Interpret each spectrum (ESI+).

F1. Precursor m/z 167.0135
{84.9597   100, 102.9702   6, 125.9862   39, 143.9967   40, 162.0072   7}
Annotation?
Likely inorganic or metal-containing ion. Confidence 0.80. Elutes at 20.5 min.

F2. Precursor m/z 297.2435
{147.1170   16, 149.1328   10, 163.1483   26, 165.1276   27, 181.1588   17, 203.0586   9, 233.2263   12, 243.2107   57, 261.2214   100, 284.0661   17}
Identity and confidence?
Ion C18H33O3+, likely [M+H]+ of C18H32O3; structure open. Confidence 0.72. Elutes at 19.0 min.
Assigned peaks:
  147.1170: C11H15+
  149.1328: C11H17+
  163.1483: C12H19+
  165.1276: C11H17O+
  181.1588: C12H21O+
  233.2263: C17H29+ loss of CH2O2 + H2O
  243.2107: C18H27+ loss of 3 H2O
  261.2214: C18H29O+ loss of 2 H2O

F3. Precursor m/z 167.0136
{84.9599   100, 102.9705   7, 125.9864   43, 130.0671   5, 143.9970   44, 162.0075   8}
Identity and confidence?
Likely inorganic or metal-containing ion. Confidence 0.80. Elutes at 17.3 min.

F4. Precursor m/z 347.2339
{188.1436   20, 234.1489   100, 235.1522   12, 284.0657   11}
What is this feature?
Tentative formulas, best first: C20H31N2O3+, score 0.17. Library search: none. Elutes at 18.3 min.

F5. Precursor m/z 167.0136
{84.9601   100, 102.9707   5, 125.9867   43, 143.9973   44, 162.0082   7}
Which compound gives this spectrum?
Likely inorganic or metal-containing ion. Confidence 0.80. Elutes at 18.0 min.

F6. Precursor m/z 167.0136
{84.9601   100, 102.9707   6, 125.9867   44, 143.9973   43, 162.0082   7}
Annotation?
Likely inorganic or metal-containing ion. Confidence 0.80. Elutes at 17.1 min.

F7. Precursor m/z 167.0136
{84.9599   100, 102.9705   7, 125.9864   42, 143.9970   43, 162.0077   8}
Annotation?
Likely inorganic or metal-containing ion. Confidence 0.80. Elutes at 17.4 min.

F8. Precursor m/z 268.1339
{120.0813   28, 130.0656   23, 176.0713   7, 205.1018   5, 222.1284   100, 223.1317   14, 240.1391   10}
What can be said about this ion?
Ion formula probably C17H18NO2+. May be an in-source fragment. Confidence 0.90. Elutes at 18.0 min.
Assigned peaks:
  120.0813: C8H10N+
  130.0656: C9H8N+
  176.0713: C10H10NO2+ loss of C7H8
  205.1018: C16H13+ loss of CH5NO2
  222.1284: C16H16N+ loss of CH2O2
  240.1391: C16H18NO+ loss of CO

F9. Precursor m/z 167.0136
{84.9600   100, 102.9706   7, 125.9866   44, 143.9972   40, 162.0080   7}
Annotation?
Likely inorganic or metal-containing ion. Confidence 0.80. Elutes at 20.0 min.

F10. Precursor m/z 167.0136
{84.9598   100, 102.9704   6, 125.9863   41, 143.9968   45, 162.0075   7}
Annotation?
Likely inorganic or metal-containing ion. Confidence 0.80. Elutes at 20.2 min.

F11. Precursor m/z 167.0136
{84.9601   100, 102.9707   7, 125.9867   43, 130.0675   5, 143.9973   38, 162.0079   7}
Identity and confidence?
Likely inorganic or metal-containing ion. Confidence 0.80. Elutes at 16.9 min.

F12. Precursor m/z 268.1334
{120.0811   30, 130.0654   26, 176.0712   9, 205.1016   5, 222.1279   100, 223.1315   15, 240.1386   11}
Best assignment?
Ion formula probably C17H18NO2+. May be an in-source fragment. Confidence 0.90. Elutes at 17.5 min.
Assigned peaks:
  120.0811: C8H10N+
  130.0654: C9H8N+
  176.0712: C10H10NO2+ loss of C7H8
  205.1016: C16H13+ loss of CH5NO2
  222.1279: C16H16N+ loss of CH2O2
  240.1386: C16H18NO+ loss of CO

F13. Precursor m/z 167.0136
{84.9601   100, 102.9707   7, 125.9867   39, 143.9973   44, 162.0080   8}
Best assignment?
Likely inorganic or metal-containing ion. Confidence 0.80. Elutes at 17.9 min.

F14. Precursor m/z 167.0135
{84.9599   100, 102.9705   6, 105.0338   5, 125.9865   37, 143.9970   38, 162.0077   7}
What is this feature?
Likely inorganic or metal-containing ion. Confidence 0.80. Elutes at 19.7 min.

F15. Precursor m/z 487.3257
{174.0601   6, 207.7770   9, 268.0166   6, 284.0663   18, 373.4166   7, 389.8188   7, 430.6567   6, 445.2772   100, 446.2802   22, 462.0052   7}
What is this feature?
Ion formula probably C24H48NaO8+. Confidence 0.58. Elutes at 19.4 min.
Assigned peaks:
  445.2772: C21H42NaO8+ loss of C3H6

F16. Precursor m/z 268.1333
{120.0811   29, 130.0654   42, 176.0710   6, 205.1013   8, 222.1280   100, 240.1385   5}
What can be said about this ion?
Ion formula probably C17H18NO2+. May be an in-source fragment. Confidence 0.90. Elutes at 17.4 min.
Assigned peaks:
  120.0811: C8H10N+
  130.0654: C9H8N+
  176.0710: C10H10NO2+ loss of C7H8
  205.1013: C16H13+ loss of CH5NO2
  222.1280: C16H16N+ loss of CH2O2
  240.1385: C16H18NO+ loss of CO

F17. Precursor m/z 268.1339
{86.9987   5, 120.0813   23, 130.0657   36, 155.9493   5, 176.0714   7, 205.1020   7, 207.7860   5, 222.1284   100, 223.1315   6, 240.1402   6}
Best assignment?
Ion C17H18NO2+, likely [M+H]+ of C17H17NO2; structure open. This scan alone may not settle the call. Confidence 0.72. Elutes at 18.0 min.
Assigned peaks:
  120.0813: C8H10N+
  130.0657: C9H8N+
  176.0714: C10H10NO2+ loss of C7H8
  205.1020: C16H13+ loss of CH5NO2
  222.1284: C16H16N+ loss of CH2O2

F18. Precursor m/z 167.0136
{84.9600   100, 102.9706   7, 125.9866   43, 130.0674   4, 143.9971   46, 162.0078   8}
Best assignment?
Likely inorganic or metal-containing ion. Confidence 0.80. Elutes at 16.5 min.

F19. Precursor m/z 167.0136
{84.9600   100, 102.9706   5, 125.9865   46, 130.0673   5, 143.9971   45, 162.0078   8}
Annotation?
Likely inorganic or metal-containing ion. Confidence 0.80. Elutes at 17.5 min.

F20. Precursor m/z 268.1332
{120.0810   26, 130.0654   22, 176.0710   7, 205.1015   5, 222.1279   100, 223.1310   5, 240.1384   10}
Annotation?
Ion formula probably C17H18NO2+. May be an in-source fragment. Confidence 0.90. Elutes at 17.4 min.
Assigned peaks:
  120.0810: C8H10N+
  130.0654: C9H8N+
  176.0710: C10H10NO2+ loss of C7H8
  205.1015: C16H13+ loss of CH5NO2
  222.1279: C16H16N+ loss of CH2O2
  240.1384: C16H18NO+ loss of CO

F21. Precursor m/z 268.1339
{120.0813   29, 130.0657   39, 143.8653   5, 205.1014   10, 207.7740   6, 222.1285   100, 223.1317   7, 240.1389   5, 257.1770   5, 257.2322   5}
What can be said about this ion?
Ion formula probably C17H18NO2+. This scan alone may not settle the call. Confidence 0.87. Elutes at 18.1 min.
Assigned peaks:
  120.0813: C8H10N+
  130.0657: C9H8N+
  205.1014: C16H13+ loss of CH5NO2
  222.1285: C16H16N+ loss of CH2O2
  240.1389: C16H18NO+ loss of CO

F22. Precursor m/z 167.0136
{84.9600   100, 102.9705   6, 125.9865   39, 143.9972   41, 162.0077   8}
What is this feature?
Likely inorganic or metal-containing ion. Confidence 0.80. Elutes at 17.5 min.

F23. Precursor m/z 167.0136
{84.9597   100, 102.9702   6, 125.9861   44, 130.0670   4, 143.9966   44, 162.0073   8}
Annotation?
Likely inorganic or metal-containing ion. Confidence 0.80. Elutes at 20.4 min.

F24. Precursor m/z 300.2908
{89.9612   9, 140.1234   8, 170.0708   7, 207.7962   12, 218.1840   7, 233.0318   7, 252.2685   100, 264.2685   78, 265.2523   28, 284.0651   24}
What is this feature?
Precursor loses H2O + NH3 to 265.2523, 2 H2O to 264.2685. Tentative formulas, best first: C18H38NO2+, score 0.51. If right, neutral C18H37NO2, [M+H]+. If C18H38NO2+: fragment formulas: 265.2523 C18H33O+, 264.2685 C18H34N+, 252.2685 C17H34N+. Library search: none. Elutes at 20.5 min.

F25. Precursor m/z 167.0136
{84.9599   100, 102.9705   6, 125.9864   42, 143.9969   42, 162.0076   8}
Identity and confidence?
Likely inorganic or metal-containing ion. Confidence 0.80. Elutes at 19.3 min.

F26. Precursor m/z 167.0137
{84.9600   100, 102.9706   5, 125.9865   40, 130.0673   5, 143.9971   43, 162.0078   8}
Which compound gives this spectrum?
Likely inorganic or metal-containing ion. Confidence 0.80. Elutes at 18.3 min.

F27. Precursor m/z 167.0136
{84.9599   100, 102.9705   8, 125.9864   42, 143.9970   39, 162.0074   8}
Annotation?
Likely inorganic or metal-containing ion. Confidence 0.80. Elutes at 16.3 min.

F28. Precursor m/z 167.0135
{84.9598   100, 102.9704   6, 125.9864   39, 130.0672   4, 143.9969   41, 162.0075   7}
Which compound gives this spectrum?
Likely inorganic or metal-containing ion. Confidence 0.80. Elutes at 20.3 min.

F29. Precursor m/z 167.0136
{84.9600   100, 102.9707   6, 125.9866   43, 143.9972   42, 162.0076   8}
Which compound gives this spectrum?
Likely inorganic or metal-containing ion. Confidence 0.80. Elutes at 16.7 min.

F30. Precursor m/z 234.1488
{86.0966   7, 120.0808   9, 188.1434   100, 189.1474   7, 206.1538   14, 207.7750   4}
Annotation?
Composition C14H20NO2+; not identified further. This scan alone may not settle the call. Confidence 0.93. Elutes at 19.3 min.
Assigned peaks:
  86.0966: C5H12N+
  120.0808: C8H10N+
  188.1434: C13H18N+ loss of CH2O2
  206.1538: C13H20NO+ loss of CO

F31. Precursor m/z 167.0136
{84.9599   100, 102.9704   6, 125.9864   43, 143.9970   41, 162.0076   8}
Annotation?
Likely inorganic or metal-containing ion. Confidence 0.80. Elutes at 16.3 min.

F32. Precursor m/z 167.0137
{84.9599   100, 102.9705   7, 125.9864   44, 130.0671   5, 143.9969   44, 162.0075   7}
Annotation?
Likely inorganic or metal-containing ion. Confidence 0.80. Elutes at 19.4 min.

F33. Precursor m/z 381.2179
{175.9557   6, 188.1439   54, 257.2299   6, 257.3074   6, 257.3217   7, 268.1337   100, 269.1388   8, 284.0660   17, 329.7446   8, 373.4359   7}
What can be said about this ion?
Ion formula probably C23H29N2O3+. This scan alone may not settle the call. Confidence 0.71. Elutes at 16.8 min.
Assigned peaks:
  188.1439: C13H18N+
  268.1337: C17H18NO2+

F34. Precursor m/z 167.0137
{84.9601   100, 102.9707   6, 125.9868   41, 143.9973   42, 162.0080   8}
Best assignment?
Likely inorganic or metal-containing ion. Confidence 0.80. Elutes at 17.8 min.

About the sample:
Source given for the study: Actinobacteria
Preparation in this study: Bacterial isolates cultured, extracted, and analysed by LC-MS on a Thermo Exactive mass spectrometer with Dionex UltiMate 3000 U-HPLC.
Title: Awakening ancient polar Actinobacteria: diversity, evolution and specialized metabolite potential
Repository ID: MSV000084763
